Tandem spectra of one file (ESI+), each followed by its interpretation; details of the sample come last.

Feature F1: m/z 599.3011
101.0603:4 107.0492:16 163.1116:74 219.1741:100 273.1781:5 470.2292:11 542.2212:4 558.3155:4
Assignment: Low-mass fragments fit 163.1116 C11H15O+, 107.0492 C7H7O+. RT = 19.1 min

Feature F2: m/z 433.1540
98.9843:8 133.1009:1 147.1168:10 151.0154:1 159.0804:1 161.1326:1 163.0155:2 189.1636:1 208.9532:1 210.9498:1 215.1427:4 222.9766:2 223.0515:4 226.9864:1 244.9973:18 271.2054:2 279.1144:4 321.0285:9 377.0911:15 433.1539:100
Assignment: Losses from the precursor: C4H8 to 377.0911. Low-mass fragments fit 161.1326 C12H17+, 147.1168 C11H15+. Formula candidates: C24H27NaO4P+, score 0.14. RT = 18.9 min

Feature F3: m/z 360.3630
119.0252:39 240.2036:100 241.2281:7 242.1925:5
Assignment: Best ion formula, uncertain: C25H46N+. RT = 19.1 min

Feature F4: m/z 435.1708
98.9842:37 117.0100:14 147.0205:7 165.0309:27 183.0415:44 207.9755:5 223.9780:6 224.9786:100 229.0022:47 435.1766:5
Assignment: Best ion formula, uncertain: C19H33O7P2+. This scan alone may not settle the call. RT = 18.2 min

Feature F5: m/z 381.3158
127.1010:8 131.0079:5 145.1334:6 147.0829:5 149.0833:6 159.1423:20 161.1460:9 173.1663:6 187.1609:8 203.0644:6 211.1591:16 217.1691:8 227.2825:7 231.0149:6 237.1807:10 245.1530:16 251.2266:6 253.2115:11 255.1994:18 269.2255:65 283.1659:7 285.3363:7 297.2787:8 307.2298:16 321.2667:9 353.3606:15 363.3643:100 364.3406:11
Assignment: Best ion formula, uncertain: C27H41O+. This scan alone may not settle the call. RT = 18.3 min

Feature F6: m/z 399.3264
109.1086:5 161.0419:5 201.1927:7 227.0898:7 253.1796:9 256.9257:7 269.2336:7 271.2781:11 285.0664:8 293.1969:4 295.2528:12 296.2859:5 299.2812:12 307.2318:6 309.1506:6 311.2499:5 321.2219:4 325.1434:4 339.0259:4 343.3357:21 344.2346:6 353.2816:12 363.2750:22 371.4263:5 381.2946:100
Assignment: Composition C27H43O2+; not identified further. This scan alone may not settle the call. RT = 18.3 min

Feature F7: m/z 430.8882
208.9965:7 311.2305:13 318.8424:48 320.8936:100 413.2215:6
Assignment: Likely inorganic or metal-containing ion. This scan alone may not settle the call. (p = 0.78). RT = 18.6 min

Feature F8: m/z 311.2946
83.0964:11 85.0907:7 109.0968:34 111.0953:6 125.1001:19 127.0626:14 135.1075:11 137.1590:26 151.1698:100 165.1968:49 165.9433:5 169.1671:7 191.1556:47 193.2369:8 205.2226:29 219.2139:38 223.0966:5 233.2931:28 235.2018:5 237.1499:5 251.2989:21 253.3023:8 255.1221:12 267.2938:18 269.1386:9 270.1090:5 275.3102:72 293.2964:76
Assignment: Best ion formula, uncertain: C20H39O2+. Much of the strong signal is not assigned to this ion. RT = 17.2 min

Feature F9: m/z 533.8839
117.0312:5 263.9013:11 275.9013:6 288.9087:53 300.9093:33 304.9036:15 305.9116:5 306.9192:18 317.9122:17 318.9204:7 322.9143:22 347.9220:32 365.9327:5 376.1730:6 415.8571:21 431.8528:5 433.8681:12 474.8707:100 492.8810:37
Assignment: Likely inorganic or metal-containing ion. (p = 0.80). RT = 18.6 min

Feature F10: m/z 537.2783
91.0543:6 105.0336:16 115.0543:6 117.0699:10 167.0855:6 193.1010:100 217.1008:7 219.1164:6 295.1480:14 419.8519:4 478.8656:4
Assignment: Low-mass fragments fit 117.0699 C9H9+, 115.0543 C9H7+, 91.0543 C7H7+. RT = 19.6 min

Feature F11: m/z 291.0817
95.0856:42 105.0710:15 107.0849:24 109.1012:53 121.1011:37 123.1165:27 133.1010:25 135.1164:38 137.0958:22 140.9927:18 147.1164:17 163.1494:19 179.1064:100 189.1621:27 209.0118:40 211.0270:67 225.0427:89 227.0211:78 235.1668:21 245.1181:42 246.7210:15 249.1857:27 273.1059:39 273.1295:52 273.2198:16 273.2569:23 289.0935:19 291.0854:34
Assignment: Low-mass fragments fit 135.1164 C10H15+, 123.1165 C9H15+, 121.1011 C9H13+, 109.1012 C8H13+, 107.0849 C8H11+, 95.0856 C7H11+. RT = 18.1 min

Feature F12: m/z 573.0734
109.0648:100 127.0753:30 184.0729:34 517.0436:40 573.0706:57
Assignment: Low-mass fragments fit 127.0753 C7H11O2+, 109.0648 C7H9O+. RT = 17.3 min

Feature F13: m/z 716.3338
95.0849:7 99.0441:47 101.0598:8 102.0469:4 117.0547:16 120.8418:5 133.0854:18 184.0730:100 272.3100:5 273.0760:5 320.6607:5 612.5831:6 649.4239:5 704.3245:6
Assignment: Low-mass fragments fit 117.0547 C5H9O3+, 101.0598 C5H9O2+, 99.0441 C5H7O2+, 95.0849 C7H11+. RT = 18.0 min

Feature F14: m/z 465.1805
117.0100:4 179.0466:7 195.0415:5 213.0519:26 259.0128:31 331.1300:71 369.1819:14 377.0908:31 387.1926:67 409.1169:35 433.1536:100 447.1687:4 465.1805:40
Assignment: Losses from the precursor: CH4O to 433.1536, C4H8 to 409.1169. Formula candidates: C20H35O8P2+, score 0.58. Top candidate: [M+H]+ of C20H34O8P2. Under C20H35O8P2+: assigned ions: 447.1687 C20H33O7P2+, 433.1536 C19H31O7P2+, 409.1169 C16H27O8P2+, 377.0908 C15H23O7P2+, 369.1819 C19H30O5P+, 259.0128 C6H13O7P2+, 195.0415 C6H12O5P+, 179.0466 C6H12O4P+. RT = 18.2 min

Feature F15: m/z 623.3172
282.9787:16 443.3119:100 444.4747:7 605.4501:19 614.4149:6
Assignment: Tentatively the lipid LPI 18:0 (C27H53O12P, [M+Na]+). This scan alone may not settle the call. (p = 0.69). RT = 17.6 min

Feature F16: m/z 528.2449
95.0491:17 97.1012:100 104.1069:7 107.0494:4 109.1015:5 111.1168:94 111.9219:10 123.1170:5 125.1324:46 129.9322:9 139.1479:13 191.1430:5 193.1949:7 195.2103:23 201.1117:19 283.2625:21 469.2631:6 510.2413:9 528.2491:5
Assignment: Formula candidates: C25H38NO11+, score 0.70; C26H42NO6S2+, score 0.09. Under C25H38NO11+: main product ions: 201.1117 C10H17O4+, 195.2103 C14H27+, 193.1949 C14H25+, 191.1430 C13H19O+, 139.1479 C10H19+, 125.1324 C9H17+, 123.1170 C9H15+, 111.1168 C8H15+, 109.1015 C8H13+, 107.0494 C7H7O+, 97.1012 C7H13+, 95.0491 C6H7O+. RT = 18.4 min

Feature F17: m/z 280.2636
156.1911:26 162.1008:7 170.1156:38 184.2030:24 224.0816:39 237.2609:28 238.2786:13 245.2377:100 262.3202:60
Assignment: Best ion formula, uncertain: C18H34NO+. RT = 19.6 min

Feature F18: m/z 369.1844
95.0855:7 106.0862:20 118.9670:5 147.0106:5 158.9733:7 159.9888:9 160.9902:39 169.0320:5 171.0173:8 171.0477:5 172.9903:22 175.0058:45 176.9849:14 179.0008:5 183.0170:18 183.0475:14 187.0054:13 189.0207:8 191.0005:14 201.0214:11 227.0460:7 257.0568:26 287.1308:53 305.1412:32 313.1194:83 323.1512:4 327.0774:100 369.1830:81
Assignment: Low-mass fragments fit 106.0862 C4H12NO2+, 95.0855 C7H11+. RT = 18.7 min

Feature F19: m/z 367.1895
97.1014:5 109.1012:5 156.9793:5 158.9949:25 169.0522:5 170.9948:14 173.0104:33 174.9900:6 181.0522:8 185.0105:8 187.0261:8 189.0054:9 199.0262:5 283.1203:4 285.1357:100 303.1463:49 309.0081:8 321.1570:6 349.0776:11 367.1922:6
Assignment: Low-mass fragments fit 109.1012 C8H13+, 97.1014 C7H13+. RT = 18.2 min

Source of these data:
Source: Homo sapiens
MS platform: LTQ Orbitrap Velos
Preparation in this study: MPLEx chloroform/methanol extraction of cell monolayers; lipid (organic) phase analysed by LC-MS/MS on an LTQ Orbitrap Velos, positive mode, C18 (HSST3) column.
Treatment: mock infection
Time: 48 h
Material: cultured lung cells, lipid extract
Method: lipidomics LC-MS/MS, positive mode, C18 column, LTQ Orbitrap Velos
Strain: Calu-3
Extract: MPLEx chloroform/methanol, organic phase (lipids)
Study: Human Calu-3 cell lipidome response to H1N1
Keywords: omics, lipidomics, H7N9
